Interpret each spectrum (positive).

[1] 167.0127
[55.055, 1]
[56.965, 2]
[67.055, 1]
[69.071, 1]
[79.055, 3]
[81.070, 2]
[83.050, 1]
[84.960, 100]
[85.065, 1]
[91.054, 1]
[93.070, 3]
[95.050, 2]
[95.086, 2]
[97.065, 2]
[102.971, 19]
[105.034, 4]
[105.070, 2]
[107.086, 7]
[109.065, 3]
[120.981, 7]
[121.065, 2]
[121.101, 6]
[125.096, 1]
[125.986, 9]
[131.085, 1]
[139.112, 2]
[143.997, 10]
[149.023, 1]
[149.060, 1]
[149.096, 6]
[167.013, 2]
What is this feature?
Reads as inorganic or metal-containing ion. RT = 2.7 min

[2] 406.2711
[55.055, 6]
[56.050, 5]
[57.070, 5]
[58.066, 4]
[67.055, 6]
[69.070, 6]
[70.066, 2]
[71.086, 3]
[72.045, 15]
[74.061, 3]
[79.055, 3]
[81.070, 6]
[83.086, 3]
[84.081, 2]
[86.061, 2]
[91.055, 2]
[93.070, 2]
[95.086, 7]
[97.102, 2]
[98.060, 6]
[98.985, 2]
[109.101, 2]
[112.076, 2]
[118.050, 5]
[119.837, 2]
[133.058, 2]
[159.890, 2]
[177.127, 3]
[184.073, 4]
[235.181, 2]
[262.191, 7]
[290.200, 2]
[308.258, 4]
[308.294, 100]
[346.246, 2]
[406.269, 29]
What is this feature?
C20H41NO5P+; most likely C20H40NO5P as [M+H]+. No structure assigned. RT = 2.8 min.
Assigned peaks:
- 55.055: C4H7+
- 56.050: C3H6N+
- 57.070: C4H9+
- 67.055: C5H7+
- 69.070: C5H9+
- 72.045: C3H6NO+
- 81.070: C6H9+
- 95.086: C7H11+
- 98.060: C5H8NO+
- 184.073: C5H15NO4P+
- 308.294: C20H38NO+ (H3PO4 lost)
- 406.269: C20H41NO5P+ precursor

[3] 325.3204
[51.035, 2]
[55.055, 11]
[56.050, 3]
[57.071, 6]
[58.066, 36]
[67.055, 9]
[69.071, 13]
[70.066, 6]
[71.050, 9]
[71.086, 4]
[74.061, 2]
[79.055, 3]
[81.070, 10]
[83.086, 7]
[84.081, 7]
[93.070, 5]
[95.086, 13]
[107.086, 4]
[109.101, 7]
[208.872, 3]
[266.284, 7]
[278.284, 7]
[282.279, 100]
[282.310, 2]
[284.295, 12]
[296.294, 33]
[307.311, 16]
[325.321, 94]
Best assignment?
C20H41N2O+; most likely C20H40N2O as [M+H]+. No structure assigned. RT = 2.9 min

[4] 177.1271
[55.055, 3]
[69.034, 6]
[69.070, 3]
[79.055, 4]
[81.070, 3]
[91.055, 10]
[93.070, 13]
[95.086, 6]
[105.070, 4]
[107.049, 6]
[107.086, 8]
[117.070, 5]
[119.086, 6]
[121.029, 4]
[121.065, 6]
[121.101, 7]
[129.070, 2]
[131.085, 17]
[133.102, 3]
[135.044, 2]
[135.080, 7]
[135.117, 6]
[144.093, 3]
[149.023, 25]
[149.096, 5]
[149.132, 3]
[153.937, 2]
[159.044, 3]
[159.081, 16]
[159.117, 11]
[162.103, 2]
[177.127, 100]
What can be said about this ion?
Ion formula C12H17O+; adduct and structure open. RT = 2.7 min.
Assigned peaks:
- 55.055: C4H7+ (C8H10O lost)
- 69.034: C4H5O+ (C8H12 lost)
- 69.070: C5H9+ (C7H8O lost)
- 79.055: C6H7+ (C6H10O lost)
- 81.070: C6H9+ (C6H8O lost)
- 91.055: C7H7+ (C5H10O lost)
- 93.070: C7H9+ (C5H8O lost)
- 95.086: C7H11+ (C5H6O lost)
- 105.070: C8H9+ (C4H8O lost)
- 107.049: C7H7O+ (C5H10 lost)
- 107.086: C8H11+ (C4H6O lost)
- 117.070: C9H9+ (C3H8O lost)
- 119.086: C9H11+ (C3H6O lost)
- 121.065: C8H9O+ (C4H8 lost)
- 121.101: C9H13+ (C3H4O lost)
- 129.070: C10H9+ (C2H8O lost)
- 131.085: C10H11+ (C2H6O lost)
- 133.102: C10H13+ (C2H4O lost)
- 135.080: C9H11O+ (C3H6 lost)
- 135.117: C10H15+ (C2H2O lost)
- 144.093: C11H12+•
- 149.096: C10H13O+ (C2H4 lost)
- 149.132: C11H17+ (CO lost)
- 159.117: C12H15+ (H2O lost)
- 177.127: C12H17O+ precursor

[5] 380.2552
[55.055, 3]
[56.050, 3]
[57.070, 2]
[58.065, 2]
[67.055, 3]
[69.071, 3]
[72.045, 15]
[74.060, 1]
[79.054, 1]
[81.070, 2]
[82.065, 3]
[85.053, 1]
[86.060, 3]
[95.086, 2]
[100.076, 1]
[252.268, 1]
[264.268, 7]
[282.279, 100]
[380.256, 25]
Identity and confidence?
Tentative composition C18H39NO5P+. RT = 2.8 min.
Ranked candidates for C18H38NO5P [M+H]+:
- CCCCCCCCCCCCCCCC(=O)C(N)COP(=O)(O)O (in silico) (13%)
- (2-amino-1-hydroxyoctadec-4-en-3-yl) dihydrogen phosphate, CCCCCCCCCCCCCC=CC(OP(=O)(O)O)C(N)CO (4%)
- none of these (83%)
Assigned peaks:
- 72.045: C3H6NO+
- 282.279: C18H36NO+ (H3PO4 lost)
- 380.256: C18H39NO5P+ precursor

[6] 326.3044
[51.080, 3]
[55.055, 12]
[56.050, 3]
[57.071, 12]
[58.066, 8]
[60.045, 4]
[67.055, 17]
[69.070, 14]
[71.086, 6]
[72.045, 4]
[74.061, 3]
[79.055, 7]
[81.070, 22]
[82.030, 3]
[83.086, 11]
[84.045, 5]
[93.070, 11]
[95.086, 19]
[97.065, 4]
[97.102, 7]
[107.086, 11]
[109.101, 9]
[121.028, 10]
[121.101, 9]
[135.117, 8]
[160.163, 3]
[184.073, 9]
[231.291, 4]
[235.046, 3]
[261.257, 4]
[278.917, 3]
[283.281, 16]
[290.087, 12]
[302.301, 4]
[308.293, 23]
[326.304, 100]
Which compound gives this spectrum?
Low-mass fragments fit 121.101 C9H13+, 109.101 C8H13+, 107.086 C8H11+, 97.102 C7H13+, 95.086 C7H11+, 93.070 C7H9+, 84.045 C4H6NO+, 83.086 C6H11+, 81.070 C6H9+, 79.055 C6H7+, 74.061 C3H8NO+, 72.045 C3H6NO+, 71.086 C5H11+, 69.070 C5H9+, 67.055 C5H7+, 60.045 C2H6NO+, 58.066 C3H8N+, 57.071 C4H9+, 56.050 C3H6N+, 55.055 C4H7+. Possible markers: 84.045 (glutamate or glutamine fragment). No confident formula. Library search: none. RT = 2.9 min

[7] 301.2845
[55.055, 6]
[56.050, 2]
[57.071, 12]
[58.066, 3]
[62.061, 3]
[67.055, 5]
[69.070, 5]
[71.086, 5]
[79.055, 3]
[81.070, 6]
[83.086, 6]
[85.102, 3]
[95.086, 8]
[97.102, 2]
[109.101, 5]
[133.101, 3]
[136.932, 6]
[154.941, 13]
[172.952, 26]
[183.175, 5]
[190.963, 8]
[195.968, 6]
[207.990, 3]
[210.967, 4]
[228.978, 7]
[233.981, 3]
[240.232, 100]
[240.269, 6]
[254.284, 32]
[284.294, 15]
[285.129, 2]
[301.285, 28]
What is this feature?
C17H37N2O2+; most likely C17H36N2O2 as [M+H]+. No structure assigned. RT = 2.7 min.
Ranked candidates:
- lauramidopropyl dimethylamine oxide, CCCCCCCCCCCC(=O)NCCC[N+](C)(C)[O-] as [M+H]+ (30%)
- 3-(dodecanoylamino)propyl-hydroxy-dimethylazanium, CCCCCCCCCCCC(=O)NCCC[N+](C)(C)O as [M]+ (9%)
- N-[3-(1-hydroxyethylamino)propyl]dodecanamide, CCCCCCCCCCCC(=O)NCCCNC(C)O as [M+H]+ (4%)
- none of these (57%)
Assigned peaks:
- 55.055: C4H7+
- 57.071: C4H9+
- 67.055: C5H7+
- 69.070: C5H9+
- 71.086: C5H11+
- 81.070: C6H9+
- 83.086: C6H11+
- 95.086: C7H11+
- 109.101: C8H13+ (C9H24N2O2 lost)
- 183.175: C12H23O+ (C5H14N2O lost)
- 240.232: C15H30NO+ (C2H7NO lost)
- 240.269: C16H34N+ (CH3NO2 lost)
- 301.285: C17H37N2O2+ precursor

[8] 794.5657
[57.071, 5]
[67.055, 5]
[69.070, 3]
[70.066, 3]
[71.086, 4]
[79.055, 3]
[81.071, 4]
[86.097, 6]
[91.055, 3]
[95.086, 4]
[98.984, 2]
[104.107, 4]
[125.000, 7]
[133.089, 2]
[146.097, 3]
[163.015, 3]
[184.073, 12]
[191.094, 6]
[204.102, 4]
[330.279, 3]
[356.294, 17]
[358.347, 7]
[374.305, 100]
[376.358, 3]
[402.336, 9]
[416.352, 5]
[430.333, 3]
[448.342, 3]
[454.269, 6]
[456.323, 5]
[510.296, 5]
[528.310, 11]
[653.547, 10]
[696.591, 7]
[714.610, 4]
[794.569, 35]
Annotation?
Tentative composition C45H81NO8P+. This spectrum alone may not be enough to confirm it. RT = 2.8 min.
Assigned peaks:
- 57.071: C4H9+
- 67.055: C5H7+
- 71.086: C5H11+
- 81.071: C6H9+
- 86.097: C5H12N+
- 95.086: C7H11+
- 104.107: C5H14NO+
- 125.000: C2H6O4P+
- 184.073: C5H15NO4P+
- 358.347: C25H44N+
- 416.352: C27H46NO2+
- 528.310: C27H47NO7P+
- 794.569: C45H81NO8P+ precursor

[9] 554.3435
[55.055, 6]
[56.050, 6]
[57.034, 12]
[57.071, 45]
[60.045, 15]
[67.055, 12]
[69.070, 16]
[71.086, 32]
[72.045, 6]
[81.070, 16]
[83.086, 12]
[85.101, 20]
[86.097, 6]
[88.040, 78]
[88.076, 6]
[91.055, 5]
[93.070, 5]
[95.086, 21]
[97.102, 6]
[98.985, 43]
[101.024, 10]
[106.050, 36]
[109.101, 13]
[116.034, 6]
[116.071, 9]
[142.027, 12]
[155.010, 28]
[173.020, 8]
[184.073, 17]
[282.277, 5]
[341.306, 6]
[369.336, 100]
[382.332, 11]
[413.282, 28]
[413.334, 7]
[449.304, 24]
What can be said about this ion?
Ion formula C26H53NO9P+; adduct and structure open. RT = 2.8 min.
Assigned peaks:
- 55.055: C4H7+
- 56.050: C3H6N+
- 57.034: C3H5O+
- 57.071: C4H9+
- 60.045: C2H6NO+
- 67.055: C5H7+
- 69.070: C5H9+
- 71.086: C5H11+
- 72.045: C3H6NO+
- 81.070: C6H9+
- 83.086: C6H11+
- 85.101: C6H13+
- 86.097: C5H12N+
- 88.040: C3H6NO2+
- 88.076: C4H10NO+
- 91.055: C7H7+
- 93.070: C7H9+
- 95.086: C7H11+
- 97.102: C7H13+
- 98.985: H4O4P+
- 101.024: C4H5O3+
- 106.050: C3H8NO3+
- 109.101: C8H13+
- 116.034: C4H6NO3+
- 116.071: C5H10NO2+
- 142.027: C2H9NO4P+
- 155.010: C3H8O5P+
- 184.073: C5H15NO4P+
- 341.306: C21H41O3+
- 382.332: C23H44NO3+ (C3H9O6P lost)
- 413.282: C23H42O4P+ (C3H11NO5 lost)
- 449.304: C23H46O6P+ (C3H7NO3 lost)

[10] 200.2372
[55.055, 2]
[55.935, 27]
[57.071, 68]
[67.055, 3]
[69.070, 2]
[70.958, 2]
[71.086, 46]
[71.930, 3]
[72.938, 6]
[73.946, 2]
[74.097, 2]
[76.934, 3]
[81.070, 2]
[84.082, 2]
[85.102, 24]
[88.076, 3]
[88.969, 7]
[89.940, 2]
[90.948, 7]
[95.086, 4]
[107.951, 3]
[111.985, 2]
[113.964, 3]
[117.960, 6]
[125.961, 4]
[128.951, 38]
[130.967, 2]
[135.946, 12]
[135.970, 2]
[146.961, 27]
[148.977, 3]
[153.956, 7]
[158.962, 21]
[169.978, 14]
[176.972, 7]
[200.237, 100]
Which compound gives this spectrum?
Ion formula C13H30N+; adduct and structure open. RT = 2.8 min

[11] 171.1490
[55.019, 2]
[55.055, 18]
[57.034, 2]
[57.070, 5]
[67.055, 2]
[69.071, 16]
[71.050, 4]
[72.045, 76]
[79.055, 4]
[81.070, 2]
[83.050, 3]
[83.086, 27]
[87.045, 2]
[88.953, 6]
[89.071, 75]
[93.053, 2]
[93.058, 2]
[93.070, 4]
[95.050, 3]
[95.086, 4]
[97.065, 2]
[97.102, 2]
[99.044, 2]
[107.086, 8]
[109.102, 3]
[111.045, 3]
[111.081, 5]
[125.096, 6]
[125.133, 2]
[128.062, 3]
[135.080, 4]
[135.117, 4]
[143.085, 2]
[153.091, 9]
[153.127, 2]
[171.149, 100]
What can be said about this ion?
C9H19N2O+; most likely C9H18N2O as [M+H]+. No structure assigned. RT = 2.8 min.
Ranked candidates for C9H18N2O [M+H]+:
- 3-Cyclohexyl-1,1-dimethylurea, CN(C)C(=O)NC1CCCCC1 (24%)
- none of these (76%)
Assigned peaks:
- 55.055: C4H7+ (C5H12N2O lost)
- 57.070: C4H9+ (C5H10N2O lost)
- 69.071: C5H9+ (C4H10N2O lost)
- 71.050: C4H7O+ (C5H12N2 lost)
- 72.045: C3H6NO+ (C6H13N lost)
- 79.055: C6H7+ (C3H12N2O lost)
- 83.050: C5H7O+ (C4H12N2 lost)
- 83.086: C6H11+ (C3H8N2O lost)
- 89.071: C3H9N2O+ (C6H10 lost)
- 93.070: C7H9+ (C2H10N2O lost)
- 95.086: C7H11+ (C2H8N2O lost)
- 107.086: C8H11+ (CH8N2O lost)
- 111.081: C7H11O+ (C2H8N2 lost)
- 125.096: C8H13O+ (CH6N2 lost)
- 171.149: C9H19N2O+ precursor

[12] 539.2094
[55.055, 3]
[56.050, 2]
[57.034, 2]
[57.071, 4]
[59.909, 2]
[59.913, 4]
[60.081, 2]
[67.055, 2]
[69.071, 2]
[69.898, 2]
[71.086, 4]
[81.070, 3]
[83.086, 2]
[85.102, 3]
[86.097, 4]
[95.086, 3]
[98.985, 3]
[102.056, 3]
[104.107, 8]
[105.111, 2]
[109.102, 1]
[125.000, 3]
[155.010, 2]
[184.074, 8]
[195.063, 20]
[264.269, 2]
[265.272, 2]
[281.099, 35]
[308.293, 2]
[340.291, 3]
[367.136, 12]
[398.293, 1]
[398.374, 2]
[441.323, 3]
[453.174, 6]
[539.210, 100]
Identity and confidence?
Low-mass fragments fit 104.107 C5H14NO+, 102.056 C4H8NO2+, 95.086 C7H11+, 86.097 C5H12N+, 85.102 C6H13+, 81.070 C6H9+, 71.086 C5H11+, 69.071 C5H9+, 67.055 C5H7+, 57.071 C4H9+, 57.034 C3H5O+, 55.055 C4H7+. Possible markers: 104.107 (choline). No confident formula. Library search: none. RT = 2.9 min

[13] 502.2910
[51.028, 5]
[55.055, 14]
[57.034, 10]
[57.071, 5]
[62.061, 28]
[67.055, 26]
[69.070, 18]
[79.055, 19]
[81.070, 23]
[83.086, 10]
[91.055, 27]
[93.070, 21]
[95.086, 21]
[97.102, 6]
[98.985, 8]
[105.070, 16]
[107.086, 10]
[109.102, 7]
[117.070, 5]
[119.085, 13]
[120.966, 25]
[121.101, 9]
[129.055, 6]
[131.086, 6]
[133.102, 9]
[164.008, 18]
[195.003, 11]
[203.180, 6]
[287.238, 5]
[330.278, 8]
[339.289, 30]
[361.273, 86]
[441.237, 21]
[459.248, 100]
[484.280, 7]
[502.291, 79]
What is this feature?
Tentative composition C23H46NNaO7P+. RT = 2.7 min.
Assigned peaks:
- 55.055: C4H7+
- 57.034: C3H5O+
- 57.071: C4H9+
- 62.061: C2H8NO+
- 67.055: C5H7+
- 69.070: C5H9+
- 79.055: C6H7+
- 81.070: C6H9+
- 83.086: C6H11+
- 91.055: C7H7+
- 93.070: C7H9+
- 95.086: C7H11+
- 97.102: C7H13+
- 105.070: C8H9+
- 107.086: C8H11+
- 109.102: C8H13+
- 117.070: C9H9+
- 119.085: C9H11+
- 121.101: C9H13+
- 129.055: C6H9O3+
- 131.086: C10H11+
- 133.102: C10H13+
- 164.008: C2H8NNaO4P+
- 195.003: C3H9NaO6P+
- 203.180: C15H23+
- 287.238: C20H31O+
- 330.278: C20H37NNaO+ (C3H9O6P lost)
- 361.273: C21H38NaO3+ (C2H8NO4P lost)
- 459.248: C21H41NaO7P+ (C2H5N lost)
- 484.280: C23H44NNaO6P+ (H2O lost)
- 502.291: C23H46NNaO7P+ precursor

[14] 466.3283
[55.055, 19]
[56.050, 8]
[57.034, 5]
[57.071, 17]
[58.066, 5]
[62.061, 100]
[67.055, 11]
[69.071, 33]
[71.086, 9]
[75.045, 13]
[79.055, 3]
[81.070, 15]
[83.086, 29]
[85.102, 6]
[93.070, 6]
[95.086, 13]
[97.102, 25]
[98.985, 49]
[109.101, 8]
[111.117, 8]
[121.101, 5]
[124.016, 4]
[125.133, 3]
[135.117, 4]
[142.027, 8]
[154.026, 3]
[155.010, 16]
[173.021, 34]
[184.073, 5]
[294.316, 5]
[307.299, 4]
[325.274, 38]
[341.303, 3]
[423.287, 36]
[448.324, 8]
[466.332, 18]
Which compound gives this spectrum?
C23H49NO6P+; most likely C23H48NO6P as [M+H]+. No structure assigned. Class: Glycerophospholipids. RT = 2.9 min.
Assigned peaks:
- 55.055: C4H7+
- 56.050: C3H6N+
- 57.034: C3H5O+
- 57.071: C4H9+
- 58.066: C3H8N+
- 62.061: C2H8NO+
- 67.055: C5H7+
- 69.071: C5H9+
- 71.086: C5H11+
- 75.045: C3H7O2+
- 81.070: C6H9+
- 83.086: C6H11+
- 85.102: C6H13+
- 93.070: C7H9+
- 95.086: C7H11+
- 97.102: C7H13+
- 98.985: H4O4P+
- 109.101: C8H13+
- 111.117: C8H15+
- 121.101: C9H13+
- 142.027: C2H9NO4P+
- 155.010: C3H8O5P+
- 173.021: C3H10O6P+
- 184.073: C5H15NO4P+
- 294.316: C20H40N+ (C3H9O6P lost)
- 307.299: C21H39O+ (C2H10NO5P lost)
- 325.274: C20H37O3+ (C3H12NO3P lost)
- 423.287: C21H44O6P+ (C2H5N lost)
- 466.332: C23H49NO6P+ precursor

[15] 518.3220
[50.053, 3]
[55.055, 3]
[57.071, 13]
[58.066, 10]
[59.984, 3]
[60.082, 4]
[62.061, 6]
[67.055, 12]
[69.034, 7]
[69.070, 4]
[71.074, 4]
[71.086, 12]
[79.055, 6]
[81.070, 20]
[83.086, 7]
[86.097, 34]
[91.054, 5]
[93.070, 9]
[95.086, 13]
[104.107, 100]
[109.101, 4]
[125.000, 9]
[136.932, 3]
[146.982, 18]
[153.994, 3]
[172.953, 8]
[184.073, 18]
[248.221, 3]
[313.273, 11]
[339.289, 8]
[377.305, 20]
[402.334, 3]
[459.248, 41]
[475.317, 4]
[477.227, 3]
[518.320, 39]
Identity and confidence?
Ion formula C26H49NO7P+; adduct and structure open. A better scan would help confirm this. RT = 2.9 min.
Assigned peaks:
- 57.071: C4H9+
- 58.066: C3H8N+
- 60.082: C3H10N+
- 62.061: C2H8NO+
- 67.055: C5H7+
- 69.034: C4H5O+
- 71.086: C5H11+
- 79.055: C6H7+
- 81.070: C6H9+
- 83.086: C6H11+
- 86.097: C5H12N+
- 91.054: C7H7+
- 93.070: C7H9+
- 95.086: C7H11+
- 104.107: C5H14NO+
- 125.000: C2H6O4P+
- 184.073: C5H15NO4P+
- 313.273: C19H37O3+
- 339.289: C21H39O3+ (C5H10NO4P lost)
- 377.305: C24H41O3+ (C2H8NO4P lost)
- 518.320: C26H49NO7P+ precursor

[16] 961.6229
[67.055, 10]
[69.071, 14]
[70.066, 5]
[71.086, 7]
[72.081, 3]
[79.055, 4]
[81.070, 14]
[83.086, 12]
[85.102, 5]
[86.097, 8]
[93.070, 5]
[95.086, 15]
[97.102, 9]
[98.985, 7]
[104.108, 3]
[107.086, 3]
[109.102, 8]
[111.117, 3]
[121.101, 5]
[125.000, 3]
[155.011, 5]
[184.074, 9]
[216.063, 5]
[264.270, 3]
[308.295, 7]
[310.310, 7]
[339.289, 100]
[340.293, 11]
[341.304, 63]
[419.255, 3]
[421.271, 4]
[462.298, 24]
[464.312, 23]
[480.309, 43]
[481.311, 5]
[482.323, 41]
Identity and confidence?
Tentative composition C54H89O14+. RT = 2.9 min.
Assigned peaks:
- 67.055: C5H7+
- 69.071: C5H9+
- 71.086: C5H11+
- 79.055: C6H7+
- 81.070: C6H9+
- 83.086: C6H11+
- 85.102: C6H13+
- 93.070: C7H9+
- 95.086: C7H11+
- 97.102: C7H13+
- 109.102: C8H13+
- 121.101: C9H13+
- 339.289: C21H39O3+
- 462.298: C27H42O6+•
- 480.309: C27H44O7+•

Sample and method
MS platform: Q Exactive Plus
Run details: run type: blank; method: C8 column, positive mode, Q Exactive Plus
Data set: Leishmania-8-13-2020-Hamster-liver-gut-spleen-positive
